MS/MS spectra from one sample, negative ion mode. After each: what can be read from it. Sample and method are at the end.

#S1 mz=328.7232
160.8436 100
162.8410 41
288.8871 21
Reads as inorganic or metal-containing ion. This scan alone may not settle the call. (p = 0.78). Observed at 4.8 min.

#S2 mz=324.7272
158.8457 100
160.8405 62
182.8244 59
Reads as inorganic or metal-containing ion. This scan alone may not settle the call. (p = 0.78). Observed at 4.8 min.

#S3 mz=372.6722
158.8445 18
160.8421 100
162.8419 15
Reads as inorganic or metal-containing ion. This scan alone may not settle the call. (p = 0.78). Observed at 5.0 min.

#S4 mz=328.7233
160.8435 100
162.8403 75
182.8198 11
Reads as inorganic or metal-containing ion. This scan alone may not settle the call. (p = 0.78). Observed at 4.9 min.

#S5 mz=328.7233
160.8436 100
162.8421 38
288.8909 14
Reads as inorganic or metal-containing ion. This scan alone may not settle the call. (p = 0.78). Observed at 4.8 min.

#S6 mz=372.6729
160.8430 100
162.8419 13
Reads as inorganic or metal-containing ion. This scan alone may not settle the call. (p = 0.78). Observed at 5.0 min.

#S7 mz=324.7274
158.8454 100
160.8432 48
Reads as inorganic or metal-containing ion. This scan alone may not settle the call. (p = 0.78). Observed at 4.8 min.

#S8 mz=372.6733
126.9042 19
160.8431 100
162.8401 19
Reads as inorganic or metal-containing ion. This scan alone may not settle the call. (p = 0.78). Observed at 4.9 min.

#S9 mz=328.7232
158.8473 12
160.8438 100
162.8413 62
Reads as inorganic or metal-containing ion. This scan alone may not settle the call. (p = 0.78). Observed at 4.8 min.

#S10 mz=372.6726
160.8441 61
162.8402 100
Reads as inorganic or metal-containing ion. This scan alone may not settle the call. (p = 0.78). Observed at 4.9 min.

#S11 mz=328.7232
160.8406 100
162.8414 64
Reads as inorganic or metal-containing ion. This scan alone may not settle the call. (p = 0.78). Observed at 4.7 min.

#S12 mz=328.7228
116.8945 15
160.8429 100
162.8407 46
Reads as inorganic or metal-containing ion. This scan alone may not settle the call. (p = 0.78). Observed at 4.8 min.

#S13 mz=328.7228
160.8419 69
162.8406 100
Reads as inorganic or metal-containing ion. This scan alone may not settle the call. (p = 0.78). Observed at 4.7 min.

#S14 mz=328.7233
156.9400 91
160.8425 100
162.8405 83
Reads as inorganic or metal-containing ion. This scan alone may not settle the call. (p = 0.78). Observed at 4.6 min.

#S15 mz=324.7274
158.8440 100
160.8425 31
Reads as inorganic or metal-containing ion. This scan alone may not settle the call. (p = 0.78). Observed at 4.8 min.

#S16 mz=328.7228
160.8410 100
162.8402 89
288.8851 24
Reads as inorganic or metal-containing ion. This scan alone may not settle the call. (p = 0.78). Observed at 4.7 min.

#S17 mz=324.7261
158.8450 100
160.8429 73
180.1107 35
Reads as inorganic or metal-containing ion. This scan alone may not settle the call. (p = 0.77). Observed at 4.9 min.

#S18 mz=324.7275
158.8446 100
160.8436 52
Reads as inorganic or metal-containing ion. This scan alone may not settle the call. (p = 0.78). Observed at 4.9 min.

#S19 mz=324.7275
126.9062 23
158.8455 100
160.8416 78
Reads as inorganic or metal-containing ion. This scan alone may not settle the call. (p = 0.78). Observed at 4.8 min.

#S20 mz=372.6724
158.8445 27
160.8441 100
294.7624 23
Reads as inorganic or metal-containing ion. (p = 0.80). Observed at 5.0 min.

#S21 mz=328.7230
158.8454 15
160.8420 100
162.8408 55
Reads as inorganic or metal-containing ion. This scan alone may not settle the call. (p = 0.78). Observed at 4.9 min.

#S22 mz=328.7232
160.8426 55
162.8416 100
Reads as inorganic or metal-containing ion. This scan alone may not settle the call. (p = 0.78). Observed at 4.7 min.

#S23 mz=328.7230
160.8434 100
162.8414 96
Reads as inorganic or metal-containing ion. This scan alone may not settle the call. (p = 0.78). Observed at 4.9 min.

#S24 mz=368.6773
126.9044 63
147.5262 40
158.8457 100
Reads as inorganic or metal-containing ion. This scan alone may not settle the call. (p = 0.78). Observed at 5.0 min.

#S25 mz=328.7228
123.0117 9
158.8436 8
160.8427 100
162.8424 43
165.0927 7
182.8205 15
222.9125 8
Reads as inorganic or metal-containing ion. This scan alone may not settle the call. (p = 0.78). Observed at 4.9 min.

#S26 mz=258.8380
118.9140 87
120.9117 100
Reads as inorganic or metal-containing ion. (p = 0.80). Observed at 1.2 min.

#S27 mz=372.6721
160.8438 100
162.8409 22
Reads as inorganic or metal-containing ion. This scan alone may not settle the call. (p = 0.72). Observed at 4.9 min.

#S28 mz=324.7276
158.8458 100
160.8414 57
Reads as inorganic or metal-containing ion. This scan alone may not settle the call. (p = 0.78). Observed at 4.9 min.

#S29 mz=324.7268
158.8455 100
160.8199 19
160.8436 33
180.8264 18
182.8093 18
Reads as inorganic or metal-containing ion. This scan alone may not settle the call. (p = 0.78). Observed at 4.9 min.

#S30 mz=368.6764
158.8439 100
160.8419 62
Reads as inorganic or metal-containing ion. This scan alone may not settle the call. (p = 0.78). Observed at 5.0 min.

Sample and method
Organism or sample type: Asparagopsis taxiformis
MS platform: Bruker timsTOF
Preparation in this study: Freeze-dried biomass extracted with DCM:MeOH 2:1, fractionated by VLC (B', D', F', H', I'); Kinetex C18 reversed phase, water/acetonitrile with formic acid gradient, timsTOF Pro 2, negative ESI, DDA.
Time: Spring
Sampling year: 2023
Material: gametophyte thalli
Run details: site: Shikmona; fractiontype: D'
Data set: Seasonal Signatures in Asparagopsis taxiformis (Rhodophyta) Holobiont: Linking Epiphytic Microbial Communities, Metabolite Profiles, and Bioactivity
